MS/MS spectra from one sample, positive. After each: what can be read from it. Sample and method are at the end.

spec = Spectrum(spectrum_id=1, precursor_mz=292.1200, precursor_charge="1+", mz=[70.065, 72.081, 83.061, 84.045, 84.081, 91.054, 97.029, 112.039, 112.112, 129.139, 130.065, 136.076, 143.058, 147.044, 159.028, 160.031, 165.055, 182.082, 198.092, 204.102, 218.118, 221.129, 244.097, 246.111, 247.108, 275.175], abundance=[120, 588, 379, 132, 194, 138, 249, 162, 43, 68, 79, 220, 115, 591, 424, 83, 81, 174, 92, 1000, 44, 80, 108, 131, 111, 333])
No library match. No confident formula. Low-mass fragments fit 136.076 C8H10NO+, 97.029 C5H5O2+, 84.081 C5H10N+, 83.061 C4H7N2+, 72.081 C4H10N+. It comes off at 27 s.

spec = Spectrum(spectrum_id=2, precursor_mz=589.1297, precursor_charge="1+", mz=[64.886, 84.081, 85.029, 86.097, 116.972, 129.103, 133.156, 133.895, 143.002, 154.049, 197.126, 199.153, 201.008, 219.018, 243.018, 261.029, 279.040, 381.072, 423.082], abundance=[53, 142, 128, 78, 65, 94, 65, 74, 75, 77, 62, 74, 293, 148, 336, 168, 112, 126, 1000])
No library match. No confident formula. Low-mass fragments fit 129.103 C6H13N2O+, 86.097 C5H12N+, 85.029 C4H5O2+, 84.081 C5H10N+. It comes off at 26 s.

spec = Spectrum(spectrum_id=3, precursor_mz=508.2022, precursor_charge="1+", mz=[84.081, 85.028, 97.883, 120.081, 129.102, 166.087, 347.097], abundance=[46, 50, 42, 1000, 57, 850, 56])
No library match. No confident formula. Low-mass fragments fit 129.102 C6H13N2O+, 120.081 C8H10N+. It comes off at 26 s.

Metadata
Organism: Mus musculus
MS platform: Q Exactive
Study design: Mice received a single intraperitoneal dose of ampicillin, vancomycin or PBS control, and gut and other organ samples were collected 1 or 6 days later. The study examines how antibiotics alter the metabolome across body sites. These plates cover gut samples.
Extract: methanol-water (1:1)
Material: stomach
Method: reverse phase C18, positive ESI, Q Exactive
Study: ABX 3D Mouse Plates 1-16
